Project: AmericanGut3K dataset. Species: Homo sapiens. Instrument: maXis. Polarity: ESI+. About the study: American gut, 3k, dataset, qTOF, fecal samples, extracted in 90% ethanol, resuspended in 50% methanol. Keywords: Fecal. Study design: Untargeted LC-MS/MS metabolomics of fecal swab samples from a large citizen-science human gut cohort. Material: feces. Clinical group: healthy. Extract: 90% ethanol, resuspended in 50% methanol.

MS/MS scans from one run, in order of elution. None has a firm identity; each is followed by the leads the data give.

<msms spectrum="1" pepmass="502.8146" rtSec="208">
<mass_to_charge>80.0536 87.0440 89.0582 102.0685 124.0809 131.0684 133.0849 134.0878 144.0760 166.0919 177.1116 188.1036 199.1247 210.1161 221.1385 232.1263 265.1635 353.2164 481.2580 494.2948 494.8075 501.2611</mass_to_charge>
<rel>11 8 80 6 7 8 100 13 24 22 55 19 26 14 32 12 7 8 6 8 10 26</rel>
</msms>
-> Low-mass fragments fit 144.0760 C5H10N3O2+, 87.0440 C4H7O2+. Formula: undetermined. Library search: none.

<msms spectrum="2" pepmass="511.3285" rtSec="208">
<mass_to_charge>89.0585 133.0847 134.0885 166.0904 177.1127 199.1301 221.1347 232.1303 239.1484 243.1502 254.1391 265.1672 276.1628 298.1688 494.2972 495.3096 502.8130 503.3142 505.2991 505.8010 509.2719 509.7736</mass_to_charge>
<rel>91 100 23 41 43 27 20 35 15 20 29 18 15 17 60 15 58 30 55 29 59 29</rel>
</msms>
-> Best ion formula, uncertain: C28H47O8+. A better scan would help confirm this. Much of the strong signal is not assigned to this ion.

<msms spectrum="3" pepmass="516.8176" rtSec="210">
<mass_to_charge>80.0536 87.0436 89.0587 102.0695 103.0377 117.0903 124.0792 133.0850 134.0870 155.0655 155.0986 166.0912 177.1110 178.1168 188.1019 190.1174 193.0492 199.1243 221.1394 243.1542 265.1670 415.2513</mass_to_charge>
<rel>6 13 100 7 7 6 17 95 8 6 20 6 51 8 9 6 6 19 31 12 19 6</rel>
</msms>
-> Low-mass fragments fit 89.0587 C4H9O2+, 87.0436 C4H7O2+. Commonly read as 89.0587 (polyethylene glycol unit), though other structures fit. Formula: undetermined. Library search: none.

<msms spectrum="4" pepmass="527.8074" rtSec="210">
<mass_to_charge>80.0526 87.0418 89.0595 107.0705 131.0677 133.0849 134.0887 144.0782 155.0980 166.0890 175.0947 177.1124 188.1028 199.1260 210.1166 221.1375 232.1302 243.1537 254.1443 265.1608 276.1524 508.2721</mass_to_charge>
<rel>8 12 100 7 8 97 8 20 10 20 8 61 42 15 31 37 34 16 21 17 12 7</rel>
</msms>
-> Low-mass fragments fit 107.0705 C4H11O3+, 89.0595 C4H9O2+. Commonly read as 89.0595 (polyethylene glycol unit), though other structures fit. Formula: undetermined. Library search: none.

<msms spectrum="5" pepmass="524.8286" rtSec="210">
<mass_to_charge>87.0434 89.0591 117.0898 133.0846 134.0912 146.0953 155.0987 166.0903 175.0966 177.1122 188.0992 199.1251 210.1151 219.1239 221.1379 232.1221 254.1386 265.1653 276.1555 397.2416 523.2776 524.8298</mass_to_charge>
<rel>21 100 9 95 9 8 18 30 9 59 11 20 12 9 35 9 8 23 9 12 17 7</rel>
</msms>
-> Low-mass fragments fit 89.0591 C4H9O2+, 87.0434 C4H7O2+. Commonly read as 89.0591 (polyethylene glycol unit), though other structures fit. Formula: undetermined. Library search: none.

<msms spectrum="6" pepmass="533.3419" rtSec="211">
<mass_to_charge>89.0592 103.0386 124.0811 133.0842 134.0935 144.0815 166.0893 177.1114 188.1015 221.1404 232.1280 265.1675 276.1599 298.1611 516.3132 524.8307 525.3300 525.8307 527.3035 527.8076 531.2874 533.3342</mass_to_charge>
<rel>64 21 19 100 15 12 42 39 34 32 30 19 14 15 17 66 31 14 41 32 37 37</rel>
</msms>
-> Losses from the precursor: NH3 to 516.3132. Low-mass fragments fit 144.0815 C10H10N+, 103.0386 C4H7O3+, 89.0592 C4H9O2+. Commonly read as 89.0592 (polyethylene glycol unit), though other structures fit. Formula: undetermined. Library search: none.

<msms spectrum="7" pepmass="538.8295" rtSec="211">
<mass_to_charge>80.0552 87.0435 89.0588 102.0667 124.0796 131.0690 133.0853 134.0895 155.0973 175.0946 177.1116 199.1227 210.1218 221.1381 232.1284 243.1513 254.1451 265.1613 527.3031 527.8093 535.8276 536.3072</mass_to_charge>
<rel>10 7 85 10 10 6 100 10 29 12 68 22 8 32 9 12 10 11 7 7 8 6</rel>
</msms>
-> Low-mass fragments fit 89.0588 C4H9O2+, 87.0435 C4H7O2+. Commonly read as 89.0588 (polyethylene glycol unit), though other structures fit. Formula: undetermined. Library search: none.

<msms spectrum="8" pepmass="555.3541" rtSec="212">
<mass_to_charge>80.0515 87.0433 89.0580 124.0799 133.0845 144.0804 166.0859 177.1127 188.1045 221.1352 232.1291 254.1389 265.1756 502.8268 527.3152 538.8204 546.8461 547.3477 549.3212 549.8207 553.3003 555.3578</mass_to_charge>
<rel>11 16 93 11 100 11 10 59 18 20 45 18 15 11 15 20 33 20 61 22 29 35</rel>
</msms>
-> Best ion formula, uncertain: C30H51O9+. A better scan would help confirm this. Much of the strong signal is not assigned to this ion.

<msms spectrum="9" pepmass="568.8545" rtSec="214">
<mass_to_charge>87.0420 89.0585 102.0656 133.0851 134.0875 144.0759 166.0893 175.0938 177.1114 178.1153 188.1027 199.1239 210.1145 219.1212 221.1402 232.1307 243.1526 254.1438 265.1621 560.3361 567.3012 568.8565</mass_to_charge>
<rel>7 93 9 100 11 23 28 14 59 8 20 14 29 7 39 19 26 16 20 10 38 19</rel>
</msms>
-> Low-mass fragments fit 144.0759 C5H10N3O2+, 102.0656 C3H8N3O+, 89.0585 C4H9O2+. Commonly read as 89.0585 (polyethylene glycol unit), though other structures fit. Formula: undetermined. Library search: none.

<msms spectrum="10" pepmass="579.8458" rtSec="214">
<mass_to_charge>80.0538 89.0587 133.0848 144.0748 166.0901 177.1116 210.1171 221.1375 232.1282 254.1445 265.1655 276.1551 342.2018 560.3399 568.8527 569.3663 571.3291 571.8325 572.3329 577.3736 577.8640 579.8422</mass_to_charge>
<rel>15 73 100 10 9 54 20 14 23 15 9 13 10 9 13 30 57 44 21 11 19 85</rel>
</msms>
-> Low-mass fragments fit 89.0587 C4H9O2+. Commonly read as 89.0587 (polyethylene glycol unit), though other structures fit. Formula: undetermined. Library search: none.

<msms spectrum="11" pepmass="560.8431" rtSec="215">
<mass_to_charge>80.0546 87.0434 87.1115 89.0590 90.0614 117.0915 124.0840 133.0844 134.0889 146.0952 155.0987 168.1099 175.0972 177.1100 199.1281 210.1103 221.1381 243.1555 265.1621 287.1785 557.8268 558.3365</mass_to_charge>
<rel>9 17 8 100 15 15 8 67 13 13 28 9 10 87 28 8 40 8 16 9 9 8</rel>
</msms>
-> Low-mass fragments fit 117.0915 C6H13O2+, 89.0590 C4H9O2+, 87.0434 C4H7O2+. Commonly read as 89.0590 (polyethylene glycol unit), though other structures fit. Formula: undetermined. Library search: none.

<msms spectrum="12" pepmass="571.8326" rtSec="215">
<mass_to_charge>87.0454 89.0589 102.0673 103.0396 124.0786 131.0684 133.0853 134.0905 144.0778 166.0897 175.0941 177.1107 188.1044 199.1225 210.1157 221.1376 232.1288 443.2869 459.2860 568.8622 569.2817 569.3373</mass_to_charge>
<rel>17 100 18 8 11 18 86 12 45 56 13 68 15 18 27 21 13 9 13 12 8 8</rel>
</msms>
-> Low-mass fragments fit 103.0396 C4H7O3+, 89.0589 C4H9O2+. Commonly read as 89.0589 (polyethylene glycol unit), though other structures fit. Formula: undetermined. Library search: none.

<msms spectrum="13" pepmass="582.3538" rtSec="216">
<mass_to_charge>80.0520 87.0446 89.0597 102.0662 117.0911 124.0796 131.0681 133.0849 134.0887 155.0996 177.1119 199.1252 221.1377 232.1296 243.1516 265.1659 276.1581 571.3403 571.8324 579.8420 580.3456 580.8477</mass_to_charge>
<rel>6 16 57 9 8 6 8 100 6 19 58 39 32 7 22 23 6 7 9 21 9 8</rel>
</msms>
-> Low-mass fragments fit 117.0911 C6H13O2+, 89.0597 C4H9O2+, 87.0446 C4H7O2+. Commonly read as 89.0597 (polyethylene glycol unit), though other structures fit. Formula: undetermined. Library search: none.

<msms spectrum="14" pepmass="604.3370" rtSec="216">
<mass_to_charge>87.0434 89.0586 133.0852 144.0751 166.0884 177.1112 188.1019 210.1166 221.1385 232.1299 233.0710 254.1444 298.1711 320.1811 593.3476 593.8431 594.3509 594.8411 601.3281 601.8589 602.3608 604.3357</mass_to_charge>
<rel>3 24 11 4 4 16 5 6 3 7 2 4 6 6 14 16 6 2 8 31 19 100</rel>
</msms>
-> Low-mass fragments fit 89.0586 C4H9O2+, 87.0434 C4H7O2+. Commonly read as 89.0586 (polyethylene glycol unit), though other structures fit. Formula: undetermined. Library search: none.

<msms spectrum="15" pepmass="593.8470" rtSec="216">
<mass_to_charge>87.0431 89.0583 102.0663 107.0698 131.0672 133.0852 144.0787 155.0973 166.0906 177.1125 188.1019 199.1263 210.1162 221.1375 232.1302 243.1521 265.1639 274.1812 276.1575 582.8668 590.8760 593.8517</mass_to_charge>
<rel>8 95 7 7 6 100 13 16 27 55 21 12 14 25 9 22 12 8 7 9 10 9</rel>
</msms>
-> Low-mass fragments fit 107.0698 C4H11O3+, 87.0431 C4H7O2+. Formula: undetermined. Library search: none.

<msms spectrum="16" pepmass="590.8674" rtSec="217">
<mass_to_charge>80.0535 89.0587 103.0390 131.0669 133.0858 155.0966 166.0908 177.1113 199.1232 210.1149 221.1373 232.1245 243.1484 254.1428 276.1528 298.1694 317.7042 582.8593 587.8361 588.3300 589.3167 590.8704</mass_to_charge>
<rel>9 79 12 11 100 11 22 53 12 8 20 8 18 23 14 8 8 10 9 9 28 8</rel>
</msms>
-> Low-mass fragments fit 103.0390 C4H7O3+, 89.0587 C4H9O2+. Commonly read as 89.0587 (polyethylene glycol unit), though other structures fit. Formula: undetermined. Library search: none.

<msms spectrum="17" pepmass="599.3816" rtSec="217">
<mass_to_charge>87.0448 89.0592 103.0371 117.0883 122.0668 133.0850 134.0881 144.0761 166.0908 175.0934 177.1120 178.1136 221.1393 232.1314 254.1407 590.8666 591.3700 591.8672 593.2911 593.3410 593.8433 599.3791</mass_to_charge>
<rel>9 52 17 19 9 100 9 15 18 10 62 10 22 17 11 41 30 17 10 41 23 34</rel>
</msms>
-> Low-mass fragments fit 144.0761 C5H10N3O2+, 89.0592 C4H9O2+, 87.0448 C4H7O2+. Commonly read as 89.0592 (polyethylene glycol unit), though other structures fit. Formula: undetermined. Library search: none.

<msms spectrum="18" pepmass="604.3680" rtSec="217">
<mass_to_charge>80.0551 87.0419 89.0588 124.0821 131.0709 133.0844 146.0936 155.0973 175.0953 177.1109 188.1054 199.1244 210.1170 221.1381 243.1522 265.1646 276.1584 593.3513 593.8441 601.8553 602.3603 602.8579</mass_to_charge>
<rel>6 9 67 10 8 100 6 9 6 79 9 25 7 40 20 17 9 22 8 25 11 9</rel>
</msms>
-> Best ion formula, uncertain: C30H54NO11+. A better scan would help confirm this.

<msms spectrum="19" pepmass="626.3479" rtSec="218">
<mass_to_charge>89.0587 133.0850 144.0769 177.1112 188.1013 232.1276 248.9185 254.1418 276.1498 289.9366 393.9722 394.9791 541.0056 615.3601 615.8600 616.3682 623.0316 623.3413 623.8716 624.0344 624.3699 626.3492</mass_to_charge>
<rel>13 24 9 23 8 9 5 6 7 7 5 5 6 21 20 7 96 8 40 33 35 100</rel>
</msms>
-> Best ion formula, uncertain: C30H53NNaO11+. Another ion of the same compound would help confirm this. Much of the strong signal is not assigned to this ion.

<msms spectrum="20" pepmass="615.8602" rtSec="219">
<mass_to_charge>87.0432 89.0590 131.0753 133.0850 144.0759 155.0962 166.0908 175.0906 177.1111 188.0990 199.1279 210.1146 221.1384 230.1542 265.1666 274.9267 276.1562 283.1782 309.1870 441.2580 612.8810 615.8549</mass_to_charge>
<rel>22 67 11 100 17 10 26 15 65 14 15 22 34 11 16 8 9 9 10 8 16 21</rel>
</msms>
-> Low-mass fragments fit 144.0759 C5H10N3O2+, 89.0590 C4H9O2+, 87.0432 C4H7O2+. Commonly read as 89.0590 (polyethylene glycol unit), though other structures fit. Formula: undetermined. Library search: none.

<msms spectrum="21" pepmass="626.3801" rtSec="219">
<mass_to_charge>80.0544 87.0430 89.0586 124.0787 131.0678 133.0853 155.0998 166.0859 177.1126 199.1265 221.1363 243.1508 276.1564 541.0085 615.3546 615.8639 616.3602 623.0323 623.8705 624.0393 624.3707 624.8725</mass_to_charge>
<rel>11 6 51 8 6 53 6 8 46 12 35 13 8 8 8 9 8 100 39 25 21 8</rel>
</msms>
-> Low-mass fragments fit 89.0586 C4H9O2+, 87.0430 C4H7O2+. Commonly read as 89.0586 (polyethylene glycol unit), though other structures fit. Formula: undetermined. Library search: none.

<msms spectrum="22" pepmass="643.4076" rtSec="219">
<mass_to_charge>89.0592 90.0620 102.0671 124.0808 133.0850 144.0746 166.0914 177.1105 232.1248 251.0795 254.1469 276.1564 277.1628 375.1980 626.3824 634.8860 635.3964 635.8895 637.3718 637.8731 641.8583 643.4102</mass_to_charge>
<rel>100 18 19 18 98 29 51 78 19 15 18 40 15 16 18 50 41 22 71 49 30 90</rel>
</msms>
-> Losses from the precursor: NH3 to 626.3824. Low-mass fragments fit 89.0592 C4H9O2+. Commonly read as 89.0592 (polyethylene glycol unit), though other structures fit. Formula: undetermined. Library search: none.
